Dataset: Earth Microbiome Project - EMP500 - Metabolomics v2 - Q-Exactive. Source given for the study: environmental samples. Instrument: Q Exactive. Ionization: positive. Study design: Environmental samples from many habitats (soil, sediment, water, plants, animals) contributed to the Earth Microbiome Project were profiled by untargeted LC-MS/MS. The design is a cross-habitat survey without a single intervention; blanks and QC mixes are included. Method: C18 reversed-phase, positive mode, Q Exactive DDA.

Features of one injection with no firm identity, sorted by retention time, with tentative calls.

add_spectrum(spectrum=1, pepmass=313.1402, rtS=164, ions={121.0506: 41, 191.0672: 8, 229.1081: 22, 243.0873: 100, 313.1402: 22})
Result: Tentative composition C15H17N6O2+.
Peaks:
  121.0506 C5H5N4+
  191.0672 C7H7N6O+
  229.1081 C12H13N4O+ loss of C3H4N2O
  243.0873 C12H11N4O2+ loss of C3H6N2
  313.1402 C15H17N6O2+ (precursor)

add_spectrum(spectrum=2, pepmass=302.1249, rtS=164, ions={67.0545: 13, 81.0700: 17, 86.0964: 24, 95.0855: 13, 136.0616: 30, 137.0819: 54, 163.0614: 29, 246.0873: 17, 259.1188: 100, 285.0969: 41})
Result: Tentative composition C14H16N5O3+.
Peaks:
  67.0545 C5H7+
  81.0700 C6H9+
  95.0855 C7H11+
  136.0616 C5H6N5+
  137.0819 C6H9N4+
  163.0614 C7H7N4O+
  246.0873 C12H12N3O3+ loss of C2H4N2
  259.1188 C13H15N4O2+ loss of HNCO
  285.0969 C14H13N4O3+ loss of NH3

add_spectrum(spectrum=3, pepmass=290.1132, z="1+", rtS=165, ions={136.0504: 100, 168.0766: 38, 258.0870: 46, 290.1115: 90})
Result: Ion C14H16N3O4+, likely [M+H]+ of C14H15N3O4; structure open.
Peaks:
  136.0504 C6H6N3O+
  168.0766 C7H10N3O2+
  258.0870 C13H12N3O3+ loss of CH4O
  290.1115 C14H16N3O4+ (precursor)

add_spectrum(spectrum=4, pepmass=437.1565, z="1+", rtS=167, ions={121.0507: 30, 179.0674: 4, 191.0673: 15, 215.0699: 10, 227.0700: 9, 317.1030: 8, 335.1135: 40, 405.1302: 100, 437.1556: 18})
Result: Tentative composition C21H21N6O5+.
Peaks:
  121.0507 C5H5N4+
  179.0674 C6H7N6O+
  191.0673 C7H7N6O+
  215.0699 C13H11O3+
  227.0700 C14H11O3+
  317.1030 C18H13N4O2+
  335.1135 C18H15N4O3+
  405.1302 C20H17N6O4+ loss of CH4O
  437.1556 C21H21N6O5+ (precursor)

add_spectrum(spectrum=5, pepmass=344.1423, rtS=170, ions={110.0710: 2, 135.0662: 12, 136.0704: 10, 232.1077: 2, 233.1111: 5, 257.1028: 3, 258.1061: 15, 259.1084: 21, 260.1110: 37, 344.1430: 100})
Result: Fragments with one fitting formula: 135.0662 C6H7N4+, 110.0710 C5H8N3+. No formula scored well. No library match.

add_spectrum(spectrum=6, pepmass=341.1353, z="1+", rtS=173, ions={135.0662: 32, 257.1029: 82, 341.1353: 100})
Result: Ion C16H17N6O3+, likely [M+H]+ of C16H16N6O3; structure open.
Peaks:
  135.0662 C6H7N4+
  257.1029 C13H13N4O2+ loss of C3H4N2O
  341.1353 C16H17N6O3+ (precursor)
Structure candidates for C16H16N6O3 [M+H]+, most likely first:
  clathridimine, CN1C(=N)NC(=Nc2nc(Cc3ccc4c(c3)OCO4)cn2C)C1=O: 25%
  Cc1noc(CNc2ncc(Cc3ccc4c(c3)OCO4)c(N)n2)n1 (in silico): 5%
  other: 70%

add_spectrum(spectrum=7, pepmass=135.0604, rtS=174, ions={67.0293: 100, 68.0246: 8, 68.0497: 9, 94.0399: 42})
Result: No formula scored well. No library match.

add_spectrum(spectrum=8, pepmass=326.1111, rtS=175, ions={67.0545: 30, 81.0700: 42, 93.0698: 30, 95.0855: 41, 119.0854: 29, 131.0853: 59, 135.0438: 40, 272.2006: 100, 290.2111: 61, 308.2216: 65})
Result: Fragments with one fitting formula: 131.0853 C10H11+, 119.0854 C9H11+, 95.0855 C7H11+, 93.0698 C7H9+, 81.0700 C6H9+, 67.0545 C5H7+. No formula scored well. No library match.

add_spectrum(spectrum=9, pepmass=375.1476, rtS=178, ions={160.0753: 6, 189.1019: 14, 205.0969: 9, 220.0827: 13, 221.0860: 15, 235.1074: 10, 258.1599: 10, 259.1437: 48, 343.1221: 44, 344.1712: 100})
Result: Neutral losses: CH4O to 343.1221. No formula scored well. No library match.

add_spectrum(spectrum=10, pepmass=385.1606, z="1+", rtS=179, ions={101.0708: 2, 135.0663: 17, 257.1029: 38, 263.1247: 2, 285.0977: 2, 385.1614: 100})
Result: Tentative composition C18H21N6O4+.
Peaks:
  101.0708 C4H9N2O+
  135.0663 C6H7N4+
  257.1029 C13H13N4O2+
  263.1247 C11H15N6O2+
  285.0977 C14H13N4O3+
  385.1614 C18H21N6O4+ (precursor)

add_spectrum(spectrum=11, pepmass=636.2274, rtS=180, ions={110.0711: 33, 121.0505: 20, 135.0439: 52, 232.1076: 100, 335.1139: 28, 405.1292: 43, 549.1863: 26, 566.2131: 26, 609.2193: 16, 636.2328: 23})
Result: Fragments with one fitting formula: 121.0505 C5H5N4+, 110.0711 C5H8N3+. No formula scored well. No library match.

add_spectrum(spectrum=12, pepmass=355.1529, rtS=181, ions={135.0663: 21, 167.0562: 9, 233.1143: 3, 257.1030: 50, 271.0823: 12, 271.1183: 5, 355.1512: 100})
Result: Fragments with one fitting formula: 167.0562 C6H7N4O2+, 135.0663 C6H7N4+. No formula scored well. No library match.

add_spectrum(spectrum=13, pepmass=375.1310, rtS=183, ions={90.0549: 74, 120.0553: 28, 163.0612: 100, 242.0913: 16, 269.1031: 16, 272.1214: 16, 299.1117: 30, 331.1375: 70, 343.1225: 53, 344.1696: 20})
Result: The ion is C20H20N2NaO4+. This ion alone may not settle the call.

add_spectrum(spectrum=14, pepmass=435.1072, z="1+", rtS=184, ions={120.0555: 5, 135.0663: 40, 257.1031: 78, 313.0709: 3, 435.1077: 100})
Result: Fragments with one fitting formula: 135.0663 C6H7N4+, 120.0555 C6H6N3+. Formula candidates: C17H19N6O6S+ (100% of fragment height). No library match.

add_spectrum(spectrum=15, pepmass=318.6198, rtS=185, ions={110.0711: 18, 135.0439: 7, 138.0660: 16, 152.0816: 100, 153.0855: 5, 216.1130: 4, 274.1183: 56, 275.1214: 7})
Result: Fragments with one fitting formula: 110.0711 C5H8N3+. No formula scored well. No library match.

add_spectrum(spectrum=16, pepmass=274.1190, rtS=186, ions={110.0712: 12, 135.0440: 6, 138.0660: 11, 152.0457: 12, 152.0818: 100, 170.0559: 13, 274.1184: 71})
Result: Tentative composition C14H16N3O3+. This ion alone may not settle the call.
Peaks:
  110.0712 C5H8N3+
  135.0440 C8H7O2+
  138.0660 C6H8N3O+
  152.0457 C6H6N3O2+
  152.0818 C7H10N3O+
  170.0559 C6H8N3O3+
  274.1184 C14H16N3O3+ (precursor)

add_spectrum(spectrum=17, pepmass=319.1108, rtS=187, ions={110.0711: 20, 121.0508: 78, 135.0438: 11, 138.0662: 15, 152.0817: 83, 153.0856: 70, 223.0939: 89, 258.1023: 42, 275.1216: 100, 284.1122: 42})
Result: Neutral losses: CO2 to 275.1216. Fragments with one fitting formula: 152.0817 C7H10N3O+, 138.0662 C6H8N3O+, 121.0508 C5H5N4+, 110.0711 C5H8N3+. No formula scored well. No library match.

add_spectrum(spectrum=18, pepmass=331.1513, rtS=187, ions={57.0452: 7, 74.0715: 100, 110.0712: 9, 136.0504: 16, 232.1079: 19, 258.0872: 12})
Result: Ion C15H19N6O3+, likely [M+H]+ of C15H18N6O3; structure open. Class: Benzodioxoles.
Peaks:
  57.0452 C2H5N2+
  110.0712 C5H8N3+
  136.0504 C6H6N3O+
  232.1079 C12H14N3O2+ loss of C3H5N3O
  258.0872 C13H12N3O3+ loss of C2H7N3
Structure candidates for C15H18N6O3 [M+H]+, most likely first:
  CNC(N)=NC(=O)Nc1nc(Cc2ccc3c(c2)OCO3)cn1C: 50%
  CN(C(=N)N)C(=O)Nc1nc(Cc2ccc3c(c2)OCO3)cn1C (in silico): 6%
  other: 44%

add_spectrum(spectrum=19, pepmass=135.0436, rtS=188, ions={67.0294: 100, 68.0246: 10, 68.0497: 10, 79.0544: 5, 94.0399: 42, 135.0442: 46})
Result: Tentative composition C8H7O2+. A better scan would help confirm this.

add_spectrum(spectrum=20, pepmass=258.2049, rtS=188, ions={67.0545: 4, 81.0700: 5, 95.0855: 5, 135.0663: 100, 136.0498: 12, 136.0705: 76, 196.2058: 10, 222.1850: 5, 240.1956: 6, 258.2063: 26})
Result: Fragments with one fitting formula: 95.0855 C7H11+. No formula scored well. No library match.

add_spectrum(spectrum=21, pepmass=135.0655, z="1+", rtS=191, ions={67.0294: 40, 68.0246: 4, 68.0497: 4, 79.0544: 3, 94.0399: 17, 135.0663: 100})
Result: Fragments with one fitting formula: 94.0399 C4H4N3+, 68.0497 C4H6N+, 68.0246 C2H2N3+, 67.0294 C3H3N2+. No formula scored well. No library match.

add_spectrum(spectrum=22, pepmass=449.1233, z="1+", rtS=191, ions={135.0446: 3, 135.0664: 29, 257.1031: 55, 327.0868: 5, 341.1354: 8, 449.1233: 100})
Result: [M+H]+ of C18H20N6O6S; a weak lead is CN1C(=O)C(=Nc2nc(Cc3ccc4c(c3)OCO4)cn2C)NC1=NCCS(=O)(=O)O or something close to it. Class: Carboxylic acids and derivatives.
Peaks:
  135.0664 C6H7N4+
  327.0868 C11H15N6O4S+
  341.1354 C16H17N6O3+
  449.1233 C18H21N6O6S+ (precursor)
Structure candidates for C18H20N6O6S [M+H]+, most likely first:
  CN1C(=O)C(=Nc2nc(Cc3ccc4c(c3)OCO4)cn2C)NC1=NCCS(=O)(=O)O: 29%
  other: 71%

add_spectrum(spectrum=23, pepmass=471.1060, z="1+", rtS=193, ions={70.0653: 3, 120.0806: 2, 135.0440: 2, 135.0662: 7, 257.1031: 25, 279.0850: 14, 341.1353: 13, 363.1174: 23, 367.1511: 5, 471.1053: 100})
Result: Ion C18H20N6NaO6S+, likely [M+Na]+ of C18H20N6O6S; structure open. Class: Carboxylic acids and derivatives. This ion alone may not settle the call.
Peaks:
  70.0653 C4H8N+
  120.0806 C8H10N+
  135.0662 C6H7N4+
  341.1353 C16H17N6O3+
  363.1174 C16H16N6NaO3+
  367.1511 C18H19N6O3+
  471.1053 C18H20N6NaO6S+ (precursor)

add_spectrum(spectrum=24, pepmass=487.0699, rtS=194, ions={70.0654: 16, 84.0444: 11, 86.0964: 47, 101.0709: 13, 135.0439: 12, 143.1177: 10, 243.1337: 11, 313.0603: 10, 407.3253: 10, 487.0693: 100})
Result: Fragments with one fitting formula: 143.1177 C7H15N2O+, 101.0709 C4H9N2O+, 86.0964 C5H12N+, 84.0444 C4H6NO+, 70.0654 C4H8N+. No formula scored well. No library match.

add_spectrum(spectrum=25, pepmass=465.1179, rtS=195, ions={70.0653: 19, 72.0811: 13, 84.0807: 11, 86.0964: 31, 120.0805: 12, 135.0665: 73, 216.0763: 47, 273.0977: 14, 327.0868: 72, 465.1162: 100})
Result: Fragments with one fitting formula: 135.0665 C6H7N4+, 120.0805 C8H10N+, 86.0964 C5H12N+, 84.0807 C5H10N+, 72.0811 C4H10N+, 70.0653 C4H8N+. Formula candidates: C18H21N6O7S+ (96% of fragment height); C21H26ClN4O2S2+ (100% of fragment height). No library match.

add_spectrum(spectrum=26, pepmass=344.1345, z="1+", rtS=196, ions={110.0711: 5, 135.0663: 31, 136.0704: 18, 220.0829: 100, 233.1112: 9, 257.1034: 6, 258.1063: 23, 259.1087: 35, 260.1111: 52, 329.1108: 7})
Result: Fragments with one fitting formula: 135.0663 C6H7N4+, 110.0711 C5H8N3+. No formula scored well. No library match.

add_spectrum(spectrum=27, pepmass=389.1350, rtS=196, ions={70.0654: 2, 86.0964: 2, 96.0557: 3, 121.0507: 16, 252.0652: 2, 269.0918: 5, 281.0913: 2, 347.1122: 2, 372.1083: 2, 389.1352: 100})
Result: Neutral losses: NH3 to 372.1083. Formula candidates: C20H17N6O3+ (91% of fragment height). Under C20H17N6O3+: fragments: 372.1083 C20H14N5O3+, 281.0913 C16H13N2O3+, 269.0918 C15H13N2O3+, 252.0652 C15H10NO3+, 121.0507 C5H5N4+, 96.0557 C4H6N3+, 70.0654 C4H8N+. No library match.

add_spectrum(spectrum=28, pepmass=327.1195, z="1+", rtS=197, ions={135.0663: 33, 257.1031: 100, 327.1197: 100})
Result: Formula candidates: C15H15N6O3+ (87% of fragment height). The first would be C15H14N6O3 as [M+H]+. Under C15H15N6O3+: fragment formulas: 257.1031 C13H13N4O2+, 135.0663 C6H7N4+. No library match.

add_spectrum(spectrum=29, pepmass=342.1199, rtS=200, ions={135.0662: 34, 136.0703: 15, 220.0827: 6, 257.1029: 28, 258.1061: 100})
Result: Ion C16H16N5O4+, likely [M+H]+ of C16H15N5O4; structure open.

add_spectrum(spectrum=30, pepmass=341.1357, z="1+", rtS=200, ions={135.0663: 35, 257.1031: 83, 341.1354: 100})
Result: Ion C16H17N6O3+, likely [M+H]+ of C16H16N6O3; structure open.
Peaks:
  135.0663 C6H7N4+
  257.1031 C13H13N4O2+ loss of C3H4N2O
  341.1354 C16H17N6O3+ (precursor)
Structure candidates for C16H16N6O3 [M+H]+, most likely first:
  clathridimine, CN1C(=N)NC(=Nc2nc(Cc3ccc4c(c3)OCO4)cn2C)C1=O: 25%
  Cc1noc(CNc2ncc(Cc3ccc4c(c3)OCO4)c(N)n2)n1 (in silico): 5%
  other: 70%
